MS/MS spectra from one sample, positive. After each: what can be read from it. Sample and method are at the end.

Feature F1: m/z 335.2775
m/z 55.053; 51 = C4H7+ / 57.069; 999 = C4H9+ / 58.070; 104 / 69.070; 85 = C5H9+ / 79.055; 235 = C6H7+ / 91.051; 95 / 128.058; 34
Assignment: Likely formula C18H38O5 ([M+H]+, ion C18H39O5+). Class: Organooxygen compounds. This scan alone may not settle the call. Retention time: 2.4 min.
Candidates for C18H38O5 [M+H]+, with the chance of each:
  2-[2-[2-(2-decoxyethoxy)ethoxy]ethoxy]ethanol, CCCCCCCCCCOCCOCCOCCOCCO 0.42
  2-[2-[2-[2-(3-methylnonoxy)ethoxy]ethoxy]ethoxy]ethanol, CCCCCCC(C)CCOCCOCCOCCOCCO 0.05
  other 0.53

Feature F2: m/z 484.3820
m/z 55.051; 170 / 57.070; 999 = C4H9+ / 58.070; 105 / 59.048; 146 = C3H7O+ / 65.036; 52 / 71.059; 138 / 71.084; 264 = C5H11+ / 81.037; 195 / 87.036; 226 / 89.058; 657 = C4H9O2+ / 105.064; 71 / 144.079; 67 / 160.033; 138 / 229.102; 73 / 326.695; 51 / 359.897; 79
Assignment: Likely formula C24H50O8 ([M+NH4]+, ion C24H54NO8+). Class: Organooxygen compounds. This scan alone may not settle the call. Retention time: 2.3 min.
Candidates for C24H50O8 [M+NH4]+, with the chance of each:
  CCCCCCCCCCOCCOCCOCCOCCOCCOCCOCCO 0.39
  other 0.61

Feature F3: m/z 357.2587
m/z 55.020; 109 / 55.054; 999 = C4H7+ / 57.071; 475 = C4H9+ / 65.038; 89 = C5H5+ / 67.052; 209 / 74.057; 132 / 79.050; 93 / 81.068; 113 = C6H9+ / 83.086; 176 = C6H11+ / 91.051; 83 / 94.072; 42 / 97.064; 54 = C6H9O+ / 158.097; 50 / 159.093; 53 / 171.097; 149 / 218.096; 133 / 324.188; 119 / 326.186; 112 / 340.181; 67
Assignment: The ion is C20H37O5+. This scan alone may not settle the call. Retention time: 2.4 min.
Candidates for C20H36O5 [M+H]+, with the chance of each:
  13,14-dihydro Prostaglandin E1, CCCCCC(O)CCC1C(O)CC(=O)C1CCCCCCC(=O)O 0.13
  other 0.87

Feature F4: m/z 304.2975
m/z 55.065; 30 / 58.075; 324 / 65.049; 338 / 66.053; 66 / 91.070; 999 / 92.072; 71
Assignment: The ion is C21H38N+. Much of the strong signal is not assigned to this ion. Retention time: 2.5 min.

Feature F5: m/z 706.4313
m/z 58.065; 203 = C3H8N+ / 128.029; 727 / 141.051; 181 / 151.046; 150 / 188.136; 208 / 211.070; 509 / 211.107; 216 / 215.057; 427 / 241.080; 151 / 241.111; 901 / 251.088; 236 / 262.173; 213 / 294.129; 197 / 295.119; 237 / 301.282; 177 = C17H37N2O2+ / 306.132; 150 / 306.194; 177 / 330.211; 292 / 347.228; 742 / 354.128; 227 / 357.226; 162 / 363.229; 152 / 375.220; 474 / 386.232; 205 / 393.234; 999 / 394.244; 224 / 415.248; 159 / 418.224; 320 / 434.262; 175 / 439.206; 170 / 444.243; 229 / 445.255; 159 / 462.252; 263 / 480.259; 305 / 482.278; 188 / 547.329; 158
Assignment: Likely formula C34H61N5O9 ([M+Na]+, ion C34H61N5NaO9+). This ion alone may not settle the call. Retention time: 2.5 min.

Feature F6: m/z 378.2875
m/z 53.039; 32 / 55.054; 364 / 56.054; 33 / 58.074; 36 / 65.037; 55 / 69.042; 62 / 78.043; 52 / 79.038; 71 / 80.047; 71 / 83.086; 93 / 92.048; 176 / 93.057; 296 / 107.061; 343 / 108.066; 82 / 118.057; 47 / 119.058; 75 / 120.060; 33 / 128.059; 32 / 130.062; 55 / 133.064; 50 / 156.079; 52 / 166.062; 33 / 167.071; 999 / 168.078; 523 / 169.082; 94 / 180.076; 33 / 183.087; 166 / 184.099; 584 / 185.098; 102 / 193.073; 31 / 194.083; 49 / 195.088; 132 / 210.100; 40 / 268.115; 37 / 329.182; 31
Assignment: Fragments with one fitting formula: 83.086 C6H11+, 79.038 C2H7O3+, 55.054 C4H7+. No formula scored well. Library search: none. Retention time: 2.4 min.

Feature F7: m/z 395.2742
m/z 55.050; 46 / 56.940; 40 / 57.067; 35 / 65.037; 212 = C5H5+ / 83.053; 69 / 91.054; 999 = C7H7+ / 92.061; 62 / 93.070; 47 = C7H9+ / 94.071; 119 / 103.053; 128 = C8H7+ / 104.062; 332 / 104.078; 82 / 105.071; 269 / 106.073; 60 / 107.084; 289 = C8H11+ / 108.086; 88 / 117.067; 64 / 119.083; 675 / 120.090; 81 / 133.063; 33 / 143.085; 30 / 343.143; 99
Assignment: Best ion formula, uncertain: C23H39O5+. This scan alone may not settle the call. Retention time: 2.4 min.
Candidates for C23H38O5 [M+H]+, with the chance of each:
  Gemeprost, CCCCC(C)(C)C(O)C=CC1C(O)CC(=O)C1CCCCC=CC(=O)OC 0.26
  other 0.74

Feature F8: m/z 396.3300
m/z 55.053; 262 = C4H7+ / 57.068; 999 = C4H9+ / 58.074; 113 / 71.085; 110 = C5H11+ / 73.069; 51 / 79.052; 69 = C6H7+ / 89.058; 212 / 119.080; 88 / 194.087; 49
Assignment: Best ion formula, uncertain: C20H46NO6+. Retention time: 2.3 min.
Candidates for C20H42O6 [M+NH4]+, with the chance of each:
  2-[2-[2-[2-(2-decoxyethoxy)ethoxy]ethoxy]ethoxy]ethanol, CCCCCCCCCCOCCOCCOCCOCCOCCO 0.16
  CCCCC(CC)CCCOCCOCCOCCOCCOCCO 0.06
  CCCCCCC(C)CCOCCOCCOCCOCCOCCO 0.04
  other 0.74

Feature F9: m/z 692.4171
m/z 56.048; 217 = C3H6N+ / 69.070; 421 = C5H9+ / 110.017; 360 / 128.031; 999 = C3H7NNaO3+ / 163.046; 194 / 197.090; 321 / 211.065; 450 = C4H11N4O6+ / 215.057; 297 / 227.099; 293 / 241.043; 352 / 268.081; 237 / 282.067; 249 / 287.195; 236 / 302.218; 188 / 306.195; 511 / 310.130; 468 / 314.128; 380 / 325.249; 251 / 340.100; 196 / 346.209; 273 / 347.227; 568 / 348.229; 281 / 375.214; 412 / 376.220; 194 / 388.224; 250 / 393.233; 560 / 394.226; 265 / 394.249; 188 / 404.243; 331 / 418.216; 278 / 434.256; 200 / 435.253; 232 / 450.251; 347 / 462.242; 445 / 477.311; 207 / 480.257; 646
Assignment: Likely formula C33H59N5O9 ([M+Na]+, ion C33H59N5NaO9+). This scan alone may not settle the call. Retention time: 2.4 min.
Candidates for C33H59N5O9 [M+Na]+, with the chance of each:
  Stephensiolide I, CCCCCCCCCCCC(=O)NC1C(=O)NC(CO)C(=O)NC(CO)C(=O)NC(C(C)C)C(=O)NC(C(C)CC)C(=O)OC1C 0.11
  other 0.89

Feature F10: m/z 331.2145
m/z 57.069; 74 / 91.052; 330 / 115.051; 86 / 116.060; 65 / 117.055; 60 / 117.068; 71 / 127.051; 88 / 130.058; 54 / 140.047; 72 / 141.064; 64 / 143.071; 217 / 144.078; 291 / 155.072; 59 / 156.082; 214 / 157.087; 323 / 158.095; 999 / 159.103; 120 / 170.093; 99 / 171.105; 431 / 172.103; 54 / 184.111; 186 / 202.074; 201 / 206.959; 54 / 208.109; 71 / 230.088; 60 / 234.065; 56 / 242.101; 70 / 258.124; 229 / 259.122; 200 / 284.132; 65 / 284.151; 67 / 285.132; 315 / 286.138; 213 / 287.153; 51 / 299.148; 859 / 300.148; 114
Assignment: [M]+ of C23H27N2; best candidate, uncertain: CN1C(=CC2=[N+](C)c3ccccc3C2(C)C)C(C)(C)c2ccccc21. Much of the strong signal is not assigned to this ion. Retention time: 2.5 min.

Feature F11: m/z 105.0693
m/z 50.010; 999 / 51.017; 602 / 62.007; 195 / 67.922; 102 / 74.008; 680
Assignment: The ion is C8H9+. Much of the strong signal is not assigned to this ion. Retention time: 2.6 min.

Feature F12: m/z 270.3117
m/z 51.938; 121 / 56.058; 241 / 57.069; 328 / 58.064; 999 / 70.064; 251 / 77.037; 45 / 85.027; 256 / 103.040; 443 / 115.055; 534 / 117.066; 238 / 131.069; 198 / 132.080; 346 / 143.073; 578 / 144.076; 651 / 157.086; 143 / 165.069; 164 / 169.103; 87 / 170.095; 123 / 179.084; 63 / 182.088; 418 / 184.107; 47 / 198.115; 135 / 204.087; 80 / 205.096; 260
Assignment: The ion is C18H40N+. This scan alone may not settle the call. Much of the strong signal is not assigned to this ion. Retention time: 2.4 min.

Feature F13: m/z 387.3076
m/z 55.053; 122 = C4H7+ / 57.033; 999 = C3H5O+ / 57.070; 230 = C4H9+ / 58.038; 64 / 65.038; 91 = C5H5+ / 67.052; 63 = C5H7+ / 71.045; 77 / 77.035; 213 / 79.053; 110 = C6H7+ / 81.070; 197 = C6H9+ / 88.018; 100 / 91.052; 171 / 95.082; 124 / 105.068; 88 = C8H9+ / 130.062; 93 / 132.083; 100 / 134.043; 127 / 144.089; 101 / 156.074; 99 / 157.087; 96 = C8H13O3+ / 170.096; 63 / 182.089; 91 / 184.109; 187 / 198.125; 444 / 224.147; 62 / 289.173; 97 / 313.159; 103 / 313.175; 86 / 325.172; 70 / 326.170; 120 / 328.188; 64 / 339.179; 59 / 340.187; 85 / 341.203; 187 / 342.199; 230 / 355.212; 247
Assignment: Likely formula C22H42O5 ([M+H]+, ion C22H43O5+). This scan alone may not settle the call. Retention time: 2.6 min.

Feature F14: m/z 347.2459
m/z 57.071; 104 = C4H9+ / 65.036; 145 / 77.037; 192 / 79.053; 58 = C6H7+ / 91.053; 863 = C7H7+ / 92.054; 91 / 93.055; 110 / 106.066; 156 = C7H8N+ / 115.051; 72 / 117.056; 547 / 118.062; 452 / 129.065; 69 / 130.063; 723 = C9H8N+ / 131.070; 62 / 132.079; 524 = C9H10N+ / 133.082; 69 / 134.094; 152 / 142.074; 93 / 143.070; 226 / 144.078; 999 / 145.088; 174 / 156.074; 56 / 157.085; 92 / 157.100; 68 = C12H13+ loss of C12H18N2 / 158.095; 914 = C11H12N+ loss of C13H19N / 159.101; 128 / 184.105; 82 / 193.080; 68 / 207.107; 60 / 216.074; 61 / 218.096; 88 = C16H12N+ loss of C8H19N / 232.102; 60 / 244.102; 110 / 285.126; 55 / 299.148; 57 / 300.155; 79
Assignment: Best ion formula, uncertain: C24H31N2+. Retention time: 2.5 min.
Candidates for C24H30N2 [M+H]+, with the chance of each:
  CC1=CC(C)(C)Nc2ccc(C3(C)CC(C)(C)Nc4ccccc43)cc21 0.16
  other 0.84

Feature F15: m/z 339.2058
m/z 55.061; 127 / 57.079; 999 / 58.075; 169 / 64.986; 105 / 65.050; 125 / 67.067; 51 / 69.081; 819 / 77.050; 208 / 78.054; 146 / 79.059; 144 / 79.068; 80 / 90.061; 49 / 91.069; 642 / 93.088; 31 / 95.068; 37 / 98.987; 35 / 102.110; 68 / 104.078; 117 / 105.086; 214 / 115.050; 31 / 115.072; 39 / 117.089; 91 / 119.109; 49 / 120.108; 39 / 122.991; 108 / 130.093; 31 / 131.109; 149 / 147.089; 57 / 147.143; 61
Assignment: Best ion formula, uncertain: C21H27N2O2+. This scan alone may not settle the call. Much of the strong signal is not assigned to this ion. Retention time: 2.5 min.

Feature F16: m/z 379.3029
m/z 56.962; 49 / 57.069; 999 = C4H9+ / 58.075; 57 / 71.083; 132 / 89.057; 69 / 109.987; 195 / 117.072; 146 / 145.101; 81 = C11H13+ / 167.073; 56 / 168.082; 41 / 247.124; 78 / 281.133; 125
Assignment: Best ion formula, uncertain: C20H43O6+. This ion alone may not settle the call. Retention time: 2.4 min.

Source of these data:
Organism: Antarctic bacteria
Mass spectrometer: Agilent QTOF
Sample metadata: medium: ISP4; treatment: lipopolysaccharide (LPS)
Project: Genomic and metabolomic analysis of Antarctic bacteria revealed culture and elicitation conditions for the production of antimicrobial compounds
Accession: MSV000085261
